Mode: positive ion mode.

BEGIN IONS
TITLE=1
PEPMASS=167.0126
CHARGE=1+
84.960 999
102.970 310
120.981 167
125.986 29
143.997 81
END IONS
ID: Reads as inorganic or metal-containing ion. RT = 220 s

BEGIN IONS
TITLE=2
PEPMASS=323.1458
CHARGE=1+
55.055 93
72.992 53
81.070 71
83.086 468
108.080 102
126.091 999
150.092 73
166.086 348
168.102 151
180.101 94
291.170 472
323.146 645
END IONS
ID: Small ions: 108.080 C7H10N+, 83.086 C6H11+, 81.070 C6H9+, 72.992 C2HO3+, 55.055 C4H7+. Formula: undetermined. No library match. RT = 214 s

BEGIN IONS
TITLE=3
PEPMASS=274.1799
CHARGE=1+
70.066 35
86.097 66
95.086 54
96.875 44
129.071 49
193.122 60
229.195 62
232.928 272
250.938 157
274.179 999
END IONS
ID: Small ions: 95.086 C7H11+, 86.097 C5H12N+, 70.066 C4H8N+. Formula: undetermined. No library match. RT = 198 s

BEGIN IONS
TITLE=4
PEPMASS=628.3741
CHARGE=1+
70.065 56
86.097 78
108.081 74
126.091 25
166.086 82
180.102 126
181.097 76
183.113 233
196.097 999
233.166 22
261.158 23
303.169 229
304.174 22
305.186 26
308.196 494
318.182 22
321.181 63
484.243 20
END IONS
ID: Small ions: 108.081 C7H10N+, 86.097 C5H12N+, 70.065 C4H8N+. Formula: undetermined. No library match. RT = 222 s

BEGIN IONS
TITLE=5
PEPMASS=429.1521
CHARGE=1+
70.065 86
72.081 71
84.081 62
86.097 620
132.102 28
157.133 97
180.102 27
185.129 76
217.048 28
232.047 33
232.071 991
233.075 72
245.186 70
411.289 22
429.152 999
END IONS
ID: Small ions: 86.097 C5H12N+, 84.081 C5H10N+, 72.081 C4H10N+, 70.065 C4H8N+. Formula: undetermined. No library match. RT = 199 s

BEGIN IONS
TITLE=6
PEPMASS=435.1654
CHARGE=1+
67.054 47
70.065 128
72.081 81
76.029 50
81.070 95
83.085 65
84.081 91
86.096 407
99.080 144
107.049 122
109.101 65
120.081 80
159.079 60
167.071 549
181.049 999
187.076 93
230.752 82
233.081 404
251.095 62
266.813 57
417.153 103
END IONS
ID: Small ions: 120.081 C8H10N+, 109.101 C8H13+, 86.096 C5H12N+, 84.081 C5H10N+, 83.085 C6H11+, 81.070 C6H9+, 72.081 C4H10N+, 70.065 C4H8N+. Formula candidates: C23H23N4O5+, score 0.36. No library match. RT = 207 s

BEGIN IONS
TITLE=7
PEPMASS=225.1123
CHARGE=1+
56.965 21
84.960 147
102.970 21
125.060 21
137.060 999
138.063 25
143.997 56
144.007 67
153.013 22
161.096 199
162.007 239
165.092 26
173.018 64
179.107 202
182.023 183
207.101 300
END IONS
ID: Ion C12H17O4+, likely [M+H]+ of C12H16O4; structure open. A better scan would help confirm this. RT = 199 s.
Peak assignments: 137.060 C8H9O2+ | 161.096 C11H13O+ | 179.107 C11H15O2+ | 207.101 C12H15O3+

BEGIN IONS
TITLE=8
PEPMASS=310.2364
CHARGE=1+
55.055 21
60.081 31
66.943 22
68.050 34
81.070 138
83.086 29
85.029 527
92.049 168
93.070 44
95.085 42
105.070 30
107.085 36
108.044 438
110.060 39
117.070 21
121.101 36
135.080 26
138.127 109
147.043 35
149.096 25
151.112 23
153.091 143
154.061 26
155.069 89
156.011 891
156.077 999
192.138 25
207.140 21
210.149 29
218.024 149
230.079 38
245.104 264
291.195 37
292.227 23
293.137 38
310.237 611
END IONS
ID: Small ions: 138.127 C9H16N+, 92.049 C6H6N+, 85.029 C4H5O2+, 81.070 C6H9+. Formula: undetermined. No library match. RT = 213 s

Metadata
Sample origin: Rattus norvegicus
Instrument: maXis
Preparation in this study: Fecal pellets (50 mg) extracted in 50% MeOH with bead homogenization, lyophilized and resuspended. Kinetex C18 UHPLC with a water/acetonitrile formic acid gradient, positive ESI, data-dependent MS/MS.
Material: feces
Method: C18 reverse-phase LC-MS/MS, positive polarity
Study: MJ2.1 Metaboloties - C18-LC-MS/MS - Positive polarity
